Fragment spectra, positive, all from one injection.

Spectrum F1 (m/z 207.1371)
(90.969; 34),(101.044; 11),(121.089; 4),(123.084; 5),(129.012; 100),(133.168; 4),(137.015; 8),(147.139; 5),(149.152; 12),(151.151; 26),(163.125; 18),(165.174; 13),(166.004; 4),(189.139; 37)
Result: Composition C13H19O2+; not identified further. A better scan would help confirm this. Some main peaks are unassigned, so the spectrum may be mixed. Elutes at 14.9 min.

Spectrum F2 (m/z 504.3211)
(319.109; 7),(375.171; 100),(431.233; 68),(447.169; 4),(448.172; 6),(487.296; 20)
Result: Tentative composition C29H47NO4P+. Elutes at 14.5 min.
Annotated peaks: m/z 319.109 C17H20O4P+; m/z 375.171 C21H28O4P+; m/z 431.233 C25H36O4P+ (C4H11N lost); m/z 487.296 C29H44O4P+ (NH3 lost)
Ranked candidates for C29H43O4P [M+NH4]+: CC(C)(C)c1cc2c(c(C(C)(C)C)c1)OP(=O)(O)Oc1c(cc(C(C)(C)C)cc1C(C)(C)C)C2: 47%; not listed: 53%

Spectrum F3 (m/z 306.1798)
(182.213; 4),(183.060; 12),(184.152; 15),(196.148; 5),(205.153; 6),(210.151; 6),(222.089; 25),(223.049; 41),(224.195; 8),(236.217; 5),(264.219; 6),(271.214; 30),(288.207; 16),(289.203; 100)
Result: Tentative composition C16H24N3O3+. A better scan would help confirm this. Some main peaks are unassigned, so the spectrum may be mixed. Elutes at 14.4 min.

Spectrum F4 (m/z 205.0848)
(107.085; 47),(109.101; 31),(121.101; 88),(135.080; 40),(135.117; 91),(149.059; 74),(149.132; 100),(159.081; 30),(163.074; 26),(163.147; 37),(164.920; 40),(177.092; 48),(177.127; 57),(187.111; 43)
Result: Tentative composition C12H13O3+. Elutes at 13.6 min.

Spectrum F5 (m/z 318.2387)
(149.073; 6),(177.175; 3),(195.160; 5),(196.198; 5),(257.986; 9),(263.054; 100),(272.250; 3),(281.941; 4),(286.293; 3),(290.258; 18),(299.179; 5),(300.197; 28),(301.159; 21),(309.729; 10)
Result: Composition C18H33NNaO2+; not identified further. This ion alone may not settle the call. Some main peaks are unassigned, so the spectrum may be mixed. Elutes at 14.3 min.

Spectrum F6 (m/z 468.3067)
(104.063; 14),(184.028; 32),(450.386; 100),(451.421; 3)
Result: Composition C22H47NO7P+; not identified further. A better scan would help confirm this. Some main peaks are unassigned, so the spectrum may be mixed. Elutes at 13.8 min.

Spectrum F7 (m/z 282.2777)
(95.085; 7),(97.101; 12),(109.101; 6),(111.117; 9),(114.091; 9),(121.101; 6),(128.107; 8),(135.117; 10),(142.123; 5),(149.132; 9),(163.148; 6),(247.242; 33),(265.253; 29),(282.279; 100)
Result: Tentatively the lipid FA 18:1 amide (C18H35NO, [M+H]+). Elutes at 14.7 min.
Annotated peaks: m/z 95.085 C7H11+; m/z 97.101 C7H13+; m/z 109.101 C8H13+; m/z 111.117 C8H15+; m/z 114.091 C6H12NO+; m/z 121.101 C9H13+; m/z 128.107 C7H14NO+; m/z 135.117 C10H15+; m/z 142.123 C8H16NO+; m/z 149.132 C11H17+; m/z 247.242 C18H31+ (H2O + NH3 lost); m/z 265.253 C18H33O+ (NH3 lost); m/z 282.279 C18H36NO+ (precursor)

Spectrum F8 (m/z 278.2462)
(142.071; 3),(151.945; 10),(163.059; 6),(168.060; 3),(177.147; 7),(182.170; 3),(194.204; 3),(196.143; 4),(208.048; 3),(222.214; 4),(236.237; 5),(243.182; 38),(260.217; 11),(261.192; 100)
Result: Composition C18H32NO+; not identified further. A better scan would help confirm this. Some main peaks are unassigned, so the spectrum may be mixed. Elutes at 14.4 min.

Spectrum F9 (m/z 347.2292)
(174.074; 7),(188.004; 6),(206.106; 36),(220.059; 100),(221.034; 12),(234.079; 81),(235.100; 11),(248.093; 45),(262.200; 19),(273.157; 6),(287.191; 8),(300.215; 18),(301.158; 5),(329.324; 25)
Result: Tentative composition C18H32N2NaO3+. This ion alone may not settle the call. Some main peaks are unassigned, so the spectrum may be mixed. Elutes at 15.0 min.

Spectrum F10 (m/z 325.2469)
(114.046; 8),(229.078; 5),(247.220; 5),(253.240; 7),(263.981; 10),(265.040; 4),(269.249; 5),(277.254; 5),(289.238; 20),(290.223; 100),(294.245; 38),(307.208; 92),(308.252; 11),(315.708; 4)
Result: Tentative composition C18H33N2O3+. A better scan would help confirm this. Some main peaks are unassigned, so the spectrum may be mixed. Elutes at 15.0 min.

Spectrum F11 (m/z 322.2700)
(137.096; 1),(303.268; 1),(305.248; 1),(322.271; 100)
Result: Composition C18H37NNaO2+; not identified further. This ion alone may not settle the call. Elutes at 15.3 min.

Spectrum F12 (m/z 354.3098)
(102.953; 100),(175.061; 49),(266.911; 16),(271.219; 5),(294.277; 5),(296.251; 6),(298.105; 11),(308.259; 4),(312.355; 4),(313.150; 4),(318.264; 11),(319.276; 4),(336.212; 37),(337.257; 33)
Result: Reads as siloxane background ion. A better scan would help confirm this. Elutes at 14.7 min.

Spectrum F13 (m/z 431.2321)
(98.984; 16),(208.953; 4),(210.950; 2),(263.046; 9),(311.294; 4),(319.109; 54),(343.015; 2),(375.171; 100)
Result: Neutral losses: C4H8 to 375.171. Formula candidates: C25H36O4P+ (73% of fragment height). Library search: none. Elutes at 15.1 min.

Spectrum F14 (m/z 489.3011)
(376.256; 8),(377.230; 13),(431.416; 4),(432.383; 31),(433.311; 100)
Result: Tentative composition C29H44O4P+. The selected precursor is its M+2 isotope peak. Elutes at 13.8 min.

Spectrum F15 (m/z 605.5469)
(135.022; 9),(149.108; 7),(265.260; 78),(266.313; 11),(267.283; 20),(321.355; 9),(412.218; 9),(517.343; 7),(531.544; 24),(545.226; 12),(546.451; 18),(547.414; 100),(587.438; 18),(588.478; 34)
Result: Composition C39H73O4+; not identified further. A better scan would help confirm this. Some main peaks are unassigned, so the spectrum may be mixed. Elutes at 14.6 min.

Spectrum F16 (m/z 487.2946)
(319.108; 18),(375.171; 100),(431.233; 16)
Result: [M+H]+ of C29H43O4P; best candidate, uncertain: CC(C)(C)c1cc2c(c(C(C)(C)C)c1)OP(=O)(O)Oc1c(cc(C(C)(C)C)cc1C(C)(C)C)C2. Class: Organic phosphoric acids and derivatives. Elutes at 14.6 min.
Annotated peaks: m/z 319.108 C17H20O4P+; m/z 375.171 C21H28O4P+; m/z 431.233 C25H36O4P+ (C4H8 lost)
Ranked candidates for C29H43O4P [M+H]+: CC(C)(C)c1cc2c(c(C(C)(C)C)c1)OP(=O)(O)Oc1c(cc(C(C)(C)C)cc1C(C)(C)C)C2: 54%; CC(C)(C)c1ccc2c(C(C)(C)C)c1Cc1c(C(C)(C)C)ccc(c1C(C)(C)C)OP(=O)(O)O2: 4%; COP1(=O)Oc2c(cc(C(C)(C)C)cc2C(C)(C)C)-c2cc(C(C)(C)C)cc(C(C)(C)C)c2O1: 4%; CC(C)(C)c1cc2c(c(C(C)(C)C)c1)Cc1c(cc(C(C)(C)C)cc1C(C)(C)C)OP(=O)(O)O2: 4%; not listed: 34%

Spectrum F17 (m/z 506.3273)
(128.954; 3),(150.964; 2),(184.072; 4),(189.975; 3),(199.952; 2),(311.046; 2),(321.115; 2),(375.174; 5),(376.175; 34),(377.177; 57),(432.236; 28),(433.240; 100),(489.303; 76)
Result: Neutral losses: NH3 to 489.303. Formula candidates: C23H49NNaO9+ (55% of fragment height). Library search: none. Elutes at 13.8 min.

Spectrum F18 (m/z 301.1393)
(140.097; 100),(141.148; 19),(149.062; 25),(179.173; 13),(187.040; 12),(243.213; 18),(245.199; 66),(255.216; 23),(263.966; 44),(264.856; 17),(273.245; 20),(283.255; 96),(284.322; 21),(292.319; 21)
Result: Tentative composition C16H22NaO4+. A better scan would help confirm this. Some main peaks are unassigned, so the spectrum may be mixed. Elutes at 13.6 min.

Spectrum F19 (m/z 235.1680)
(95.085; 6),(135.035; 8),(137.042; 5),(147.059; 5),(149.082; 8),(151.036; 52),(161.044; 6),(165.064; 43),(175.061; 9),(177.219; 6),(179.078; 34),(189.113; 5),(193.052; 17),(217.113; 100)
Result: Composition C15H23O2+; not identified further. A better scan would help confirm this. Some main peaks are unassigned, so the spectrum may be mixed. Elutes at 14.8 min.

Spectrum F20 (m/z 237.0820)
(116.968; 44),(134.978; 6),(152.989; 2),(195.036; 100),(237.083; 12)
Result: Probably not a sample metabolite as such: calcium adduct ion, CaC8H21O3S+. Elutes at 14.2 min.

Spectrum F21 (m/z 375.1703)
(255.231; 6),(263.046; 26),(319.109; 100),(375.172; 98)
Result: Neutral losses: C4H8 to 319.109. Formula candidates: C21H28O4P+ (77% of fragment height). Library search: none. Elutes at 15.0 min.

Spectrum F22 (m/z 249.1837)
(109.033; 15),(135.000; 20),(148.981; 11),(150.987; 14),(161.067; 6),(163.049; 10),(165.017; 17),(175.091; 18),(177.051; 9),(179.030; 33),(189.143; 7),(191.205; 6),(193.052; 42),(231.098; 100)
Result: Composition C16H25O2+; not identified further. A better scan would help confirm this. Some main peaks are unassigned, so the spectrum may be mixed. Elutes at 14.3 min.

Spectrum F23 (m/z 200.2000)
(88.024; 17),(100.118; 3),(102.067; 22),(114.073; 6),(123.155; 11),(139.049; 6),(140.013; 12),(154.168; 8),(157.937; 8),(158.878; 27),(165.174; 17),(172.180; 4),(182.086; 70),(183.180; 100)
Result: Tentative composition C12H26NO+. Some main peaks are unassigned, so the spectrum may be mixed. Elutes at 14.1 min.

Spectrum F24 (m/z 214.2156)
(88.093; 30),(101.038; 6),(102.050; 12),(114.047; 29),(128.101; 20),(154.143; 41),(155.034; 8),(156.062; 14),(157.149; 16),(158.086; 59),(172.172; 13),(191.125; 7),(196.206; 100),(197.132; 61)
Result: Tentative composition C13H28NO+. Some main peaks are unassigned, so the spectrum may be mixed. Elutes at 14.9 min.

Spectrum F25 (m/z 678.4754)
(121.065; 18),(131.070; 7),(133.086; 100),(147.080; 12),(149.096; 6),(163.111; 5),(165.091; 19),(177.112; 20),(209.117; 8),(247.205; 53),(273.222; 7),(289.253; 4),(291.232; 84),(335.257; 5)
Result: [M+NH4]+ of C35H64O11; a weak lead is CCCCCCCCCc1ccc(OCCOCCOCCOCCOCCOCCOCCOCCOCCOCCO)cc1 or something close to it. Class: Phenol ethers. Elutes at 15.2 min.
Annotated peaks: m/z 121.065 C8H9O+; m/z 131.070 C6H11O3+; m/z 133.086 C6H13O3+; m/z 147.080 C10H11O+; m/z 149.096 C10H13O+; m/z 163.111 C11H15O+; m/z 165.091 C10H13O2+; m/z 177.112 C8H17O4+; m/z 209.117 C12H17O3+; m/z 247.205 C17H27O+; m/z 273.222 C19H29O+; m/z 289.253 C20H33O+; m/z 291.232 C19H31O2+; m/z 335.257 C21H35O3+
Ranked candidates for C35H64O11 [M+NH4]+: CCCCCCCCCc1ccc(OCCOCCOCCOCCOCCOCCOCCOCCOCCOCCO)cc1: 34%; CC(C)CC(C)CC(C)c1ccc(OCCOCCOCCOCCOCCOCCOCCOCCOCCOCCO)cc1: 6%; CCC(C)CCC(CC)c1ccc(OCCOCCOCCOCCOCCOCCOCCOCCOCCOCCO)cc1: 6%; CCCCCCC(C)(C)c1ccc(OCCOCCOCCOCCOCCOCCOCCOCCOCCOCCO)cc1: 4%; CC(C)CCCCCCc1ccc(OCCOCCOCCOCCOCCOCCOCCOCCOCCOCCO)cc1: 3%; not listed: 47%

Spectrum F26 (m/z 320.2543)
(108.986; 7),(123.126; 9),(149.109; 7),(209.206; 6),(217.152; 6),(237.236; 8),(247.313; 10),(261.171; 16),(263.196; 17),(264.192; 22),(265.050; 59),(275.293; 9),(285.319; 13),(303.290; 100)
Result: Tentative composition C18H35NNaO2+. This ion alone may not settle the call. Elutes at 14.1 min.

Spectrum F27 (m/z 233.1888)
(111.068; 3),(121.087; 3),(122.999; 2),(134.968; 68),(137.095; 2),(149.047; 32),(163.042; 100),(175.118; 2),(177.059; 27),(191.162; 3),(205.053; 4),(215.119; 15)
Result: Composition C16H25O+; not identified further. A better scan would help confirm this. Some main peaks are unassigned, so the spectrum may be mixed. Elutes at 14.5 min.

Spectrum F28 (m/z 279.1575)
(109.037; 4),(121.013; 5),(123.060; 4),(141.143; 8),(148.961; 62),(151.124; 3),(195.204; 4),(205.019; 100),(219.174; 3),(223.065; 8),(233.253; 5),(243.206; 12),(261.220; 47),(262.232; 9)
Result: Composition C16H23O4+; not identified further. A better scan would help confirm this. Some main peaks are unassigned, so the spectrum may be mixed. Elutes at 13.6 min.

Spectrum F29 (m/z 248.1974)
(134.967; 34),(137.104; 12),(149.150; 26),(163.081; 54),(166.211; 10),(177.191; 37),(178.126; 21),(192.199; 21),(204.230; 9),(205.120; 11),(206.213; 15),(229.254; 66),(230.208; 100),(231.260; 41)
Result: Composition C14H27NNaO+; not identified further. This ion alone may not settle the call. Some main peaks are unassigned, so the spectrum may be mixed. Elutes at 14.5 min.

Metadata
Organism: Homo sapiens
MS platform: LTQ Orbitrap Velos
Study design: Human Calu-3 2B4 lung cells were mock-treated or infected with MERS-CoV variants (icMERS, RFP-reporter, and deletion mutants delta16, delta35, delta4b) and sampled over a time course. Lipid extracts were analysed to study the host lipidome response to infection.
Sample metadata: material: Calu-3 2B4 cells; treatment: mock infection; method: lipidomics, positive mode; time: 24 hours
Study: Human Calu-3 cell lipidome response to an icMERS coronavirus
